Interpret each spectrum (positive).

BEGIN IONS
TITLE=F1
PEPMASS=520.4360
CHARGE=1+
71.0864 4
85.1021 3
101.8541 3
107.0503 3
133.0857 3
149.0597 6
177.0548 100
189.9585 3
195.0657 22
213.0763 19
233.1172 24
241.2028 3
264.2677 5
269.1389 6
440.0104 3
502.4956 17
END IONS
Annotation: Ion formula probably C32H58NO4+. This spectrum alone may not be enough to confirm it. Observed at 26.2 min.

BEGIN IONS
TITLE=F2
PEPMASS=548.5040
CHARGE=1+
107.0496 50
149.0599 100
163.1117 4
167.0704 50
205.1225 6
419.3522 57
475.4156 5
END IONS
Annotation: Fragments: 419.3522 C27H47O3+, 167.0704 C9H11O3+, 149.0599 C9H9O2+. Likely Irganox 1076, CCCCCCCCCCCCCCCCCCOC(=O)CCc1cc(C(C)(C)C)c(O)c(C(C)(C)C)c1 or a close isomer (C35H62O3, [M+NH4]+). Observed at 26.3 min.
Possible structures for C35H62O3 [M+NH4]+ (probability): Irganox 1076, CCCCCCCCCCCCCCCCCCOC(=O)CCc1cc(C(C)(C)C)c(O)c(C(C)(C)C)c1 73%; octadecyl 3-(2,3-ditert-butyl-4-hydroxyphenyl)propanoate, CCCCCCCCCCCCCCCCCCOC(=O)CCc1ccc(O)c(C(C)(C)C)c1C(C)(C)C 5%; none of these 22%

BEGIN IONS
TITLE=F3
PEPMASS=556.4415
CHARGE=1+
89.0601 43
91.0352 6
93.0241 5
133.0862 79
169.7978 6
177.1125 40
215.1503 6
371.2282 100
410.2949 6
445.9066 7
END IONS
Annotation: Fragments: 371.2282 C16H35O9+, 133.0862 C6H13O3+. Likely Octaethylene glycol monododecyl ether, CCCCCCCCCCCCOCCOCCOCCOCCOCCOCCOCCOCCO or a close isomer (C28H58O9, [M+NH4]+). Observed at 26.3 min.
Possible structures for C28H58O9 [M+NH4]+ (probability): Octaethylene glycol monododecyl ether, CCCCCCCCCCCCOCCOCCOCCOCCOCCOCCOCCOCCO 74%; none of these 26%

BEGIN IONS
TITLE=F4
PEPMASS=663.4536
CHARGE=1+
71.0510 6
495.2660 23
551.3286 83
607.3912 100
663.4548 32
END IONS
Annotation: Mass differences fit C4H8 to 607.3912. Peaks explained: 607.3912 C38H56O4P+, 551.3286 C34H48O4P+, 495.2660 C30H40O4P+. Likely Tris(2,4-di-tert-butylphenyl)phosphate, CC(C)(C)c1ccc(OP(=O)(Oc2ccc(C(C)(C)C)cc2C(C)(C)C)Oc2ccc(C(C)(C)C)cc2C(C)(C)C)c(C(C)(C)C)c1 (C42H63O4P, [M+H]+). Observed at 26.3 min.
Possible structures for C42H63O4P [M+H]+ (probability): Tris(2,4-di-tert-butylphenyl)phosphate, CC(C)(C)c1ccc(OP(=O)(Oc2ccc(C(C)(C)C)cc2C(C)(C)C)Oc2ccc(C(C)(C)C)cc2C(C)(C)C)c(C(C)(C)C)c1 78%; none of these 22%

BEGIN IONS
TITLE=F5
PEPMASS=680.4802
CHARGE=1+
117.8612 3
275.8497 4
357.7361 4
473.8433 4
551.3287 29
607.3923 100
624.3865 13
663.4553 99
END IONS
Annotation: Mass differences fit NH3 to 663.4553. [M+NH4]+ of C42H63O4P; best candidate, uncertain: Tris(2,4-di-tert-butylphenyl)phosphate, CC(C)(C)c1ccc(OP(=O)(Oc2ccc(C(C)(C)C)cc2C(C)(C)C)Oc2ccc(C(C)(C)C)cc2C(C)(C)C)c(C(C)(C)C)c1. This scan alone may not settle the call. Observed at 26.3 min.
Possible structures for C42H63O4P [M+NH4]+ (probability): Tris(2,4-di-tert-butylphenyl)phosphate, CC(C)(C)c1ccc(OP(=O)(Oc2ccc(C(C)(C)C)cc2C(C)(C)C)Oc2ccc(C(C)(C)C)cc2C(C)(C)C)c(C(C)(C)C)c1 67%; none of these 33%

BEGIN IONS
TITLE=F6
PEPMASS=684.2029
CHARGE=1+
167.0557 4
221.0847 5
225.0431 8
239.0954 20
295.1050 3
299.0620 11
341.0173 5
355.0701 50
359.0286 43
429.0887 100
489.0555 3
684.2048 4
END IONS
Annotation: Likely siloxane background ion. Observed at 26.3 min.

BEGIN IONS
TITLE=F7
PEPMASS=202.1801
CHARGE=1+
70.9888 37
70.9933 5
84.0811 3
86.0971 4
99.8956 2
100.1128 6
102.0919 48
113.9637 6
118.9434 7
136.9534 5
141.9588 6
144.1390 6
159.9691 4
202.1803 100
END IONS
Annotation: Peaks explained: 102.0919 C5H12NO+, 100.1128 C6H14N+. C11H24NO2+; most likely C11H23NO2 as [M+H]+. No structure assigned. Observed at 26.3 min.

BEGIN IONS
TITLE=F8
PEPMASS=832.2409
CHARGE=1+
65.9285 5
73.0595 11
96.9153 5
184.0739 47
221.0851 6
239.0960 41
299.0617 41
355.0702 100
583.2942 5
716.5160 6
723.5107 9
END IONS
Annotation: Likely siloxane background ion. Observed at 26.3 min.

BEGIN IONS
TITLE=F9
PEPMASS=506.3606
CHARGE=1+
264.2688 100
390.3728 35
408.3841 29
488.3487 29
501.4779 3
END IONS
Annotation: Mass differences fit H2O to 488.3487, H3PO4 to 408.3841. Fragments: 488.3487 C26H51NO5P+, 408.3841 C26H50NO2+, 264.2688 C18H34N+. Probably CerP 26:1;O2, C26H52NO6P, as [M+H]+. Observed at 26.4 min.

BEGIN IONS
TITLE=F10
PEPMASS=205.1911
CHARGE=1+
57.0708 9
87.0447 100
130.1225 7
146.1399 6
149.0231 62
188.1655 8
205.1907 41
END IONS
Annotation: Low-mass fragments fit 146.1399 C5H16N5+, 130.1225 C7H16NO+. Formula: undetermined. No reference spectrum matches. Observed at 26.4 min.

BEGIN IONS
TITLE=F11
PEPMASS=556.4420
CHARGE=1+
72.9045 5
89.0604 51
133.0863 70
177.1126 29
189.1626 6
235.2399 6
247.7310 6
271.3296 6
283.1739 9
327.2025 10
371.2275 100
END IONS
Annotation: Main product ions: 371.2275 C16H35O9+, 177.1126 C8H17O4+, 133.0863 C6H13O3+, 89.0604 C4H9O2+. Likely Octaethylene glycol monododecyl ether, CCCCCCCCCCCCOCCOCCOCCOCCOCCOCCOCCOCCO or a close isomer (C28H58O9, [M+NH4]+). Observed at 26.4 min.
Possible structures for C28H58O9 [M+NH4]+ (probability): Octaethylene glycol monododecyl ether, CCCCCCCCCCCCOCCOCCOCCOCCOCCOCCOCCOCCO 74%; none of these 26%

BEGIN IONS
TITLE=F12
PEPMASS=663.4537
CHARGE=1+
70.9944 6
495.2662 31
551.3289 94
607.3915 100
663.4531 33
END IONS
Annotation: Mass differences fit C4H8 to 607.3915. Assigned ions: 607.3915 C38H56O4P+, 551.3289 C34H48O4P+. Likely Tris(2,4-di-tert-butylphenyl)phosphate, CC(C)(C)c1ccc(OP(=O)(Oc2ccc(C(C)(C)C)cc2C(C)(C)C)Oc2ccc(C(C)(C)C)cc2C(C)(C)C)c(C(C)(C)C)c1 (C42H63O4P, [M+H]+). Observed at 26.5 min.
Possible structures for C42H63O4P [M+H]+ (probability): Tris(2,4-di-tert-butylphenyl)phosphate, CC(C)(C)c1ccc(OP(=O)(Oc2ccc(C(C)(C)C)cc2C(C)(C)C)Oc2ccc(C(C)(C)C)cc2C(C)(C)C)c(C(C)(C)C)c1 77%; none of these 23%

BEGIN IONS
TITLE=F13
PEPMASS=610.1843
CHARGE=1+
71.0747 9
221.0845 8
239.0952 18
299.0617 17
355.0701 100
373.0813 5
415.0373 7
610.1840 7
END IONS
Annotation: Likely siloxane background ion. Observed at 26.5 min.

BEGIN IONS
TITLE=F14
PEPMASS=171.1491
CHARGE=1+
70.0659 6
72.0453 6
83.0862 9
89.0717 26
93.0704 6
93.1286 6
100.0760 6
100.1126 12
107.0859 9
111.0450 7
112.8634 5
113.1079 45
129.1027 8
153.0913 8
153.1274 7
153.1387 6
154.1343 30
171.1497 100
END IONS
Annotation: Mass differences fit H2O to 153.1387, C3H6 to 129.1027. Assigned ions: 129.1027 C6H13N2O+, 113.1079 C6H13N2+, 107.0859 C8H11+, 100.1126 C6H14N+, 89.0717 C3H9N2O+, 83.0862 C6H11+. C9H19N2O+; most likely C9H18N2O as [M+H]+. No structure assigned. Observed at 26.5 min.

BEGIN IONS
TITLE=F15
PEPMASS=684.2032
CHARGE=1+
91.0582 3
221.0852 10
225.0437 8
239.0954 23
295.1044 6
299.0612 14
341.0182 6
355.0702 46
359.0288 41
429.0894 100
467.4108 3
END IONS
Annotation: Likely siloxane background ion. Observed at 26.5 min.

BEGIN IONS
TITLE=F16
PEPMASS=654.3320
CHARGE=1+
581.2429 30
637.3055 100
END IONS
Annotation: Mass differences fit NH3 to 637.3055. Peaks explained: 637.3055 C34H45N4O6S+, 581.2429 C30H37N4O6S+. Ion formula probably C34H48N5O6S+. Observed at 26.5 min.
Possible structures for C34H44N4O6S [M+NH4]+ (probability): CN1CCOCCN(C)S(=O)(=O)NC(=O)c2ccc3c(C4CCCCC4)c(n(C4CCCC4)c3c2)-c2ccccc2OCC1=O 17%; none of these 83%

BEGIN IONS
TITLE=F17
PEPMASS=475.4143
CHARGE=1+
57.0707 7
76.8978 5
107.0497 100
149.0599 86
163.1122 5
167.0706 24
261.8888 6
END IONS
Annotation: Peaks explained: 167.0706 C9H11O3+, 149.0599 C9H9O2+, 107.0497 C7H7O+, 57.0707 C4H9+. Likely octadecyl 3-(3-tert-butyl-4-hydroxyphenyl)propanoate, CCCCCCCCCCCCCCCCCCOC(=O)CCc1ccc(O)c(C(C)(C)C)c1 or a close isomer (C31H54O3, [M+H]+). Observed at 26.5 min.
Possible structures for C31H54O3 [M+H]+ (probability): octadecyl 3-(3-tert-butyl-4-hydroxyphenyl)propanoate, CCCCCCCCCCCCCCCCCCOC(=O)CCc1ccc(O)c(C(C)(C)C)c1 71%; tetradecyl 3-(3,5-ditert-butyl-4-hydroxyphenyl)propanoate, CCCCCCCCCCCCCCOC(=O)CCc1cc(C(C)(C)C)c(O)c(C(C)(C)C)c1 4%; none of these 25%

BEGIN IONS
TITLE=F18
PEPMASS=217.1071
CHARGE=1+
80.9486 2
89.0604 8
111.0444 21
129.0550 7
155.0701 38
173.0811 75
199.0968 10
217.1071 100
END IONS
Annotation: Mass differences fit H2O to 199.0968. [M+H]+ of C10H16O5; best candidate, uncertain: Lactone G (AA-DEG), O=C1CCCCC(=O)OCCOCCO1. This scan alone may not settle the call. Observed at 26.5 min.
Possible structures for C10H16O5 [M+H]+ (probability): Lactone G (AA-DEG), O=C1CCCCC(=O)OCCOCCO1 58%; none of these 42%

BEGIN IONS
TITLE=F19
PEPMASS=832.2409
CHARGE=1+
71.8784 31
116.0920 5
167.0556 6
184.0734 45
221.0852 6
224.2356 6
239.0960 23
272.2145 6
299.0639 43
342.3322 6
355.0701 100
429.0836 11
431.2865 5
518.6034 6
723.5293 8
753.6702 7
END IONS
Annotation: Likely siloxane background ion. Observed at 26.5 min.

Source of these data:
Species: Mus musculus
Acquired on: Q Exactive
Sample: material: whole brain; extract: chloroform lipid extract, 3x diluted; genotype: wild type
Project: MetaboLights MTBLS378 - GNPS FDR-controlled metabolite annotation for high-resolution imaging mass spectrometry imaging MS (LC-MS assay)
Tags: GNPS Metabolomics MetaboLights
MassIVE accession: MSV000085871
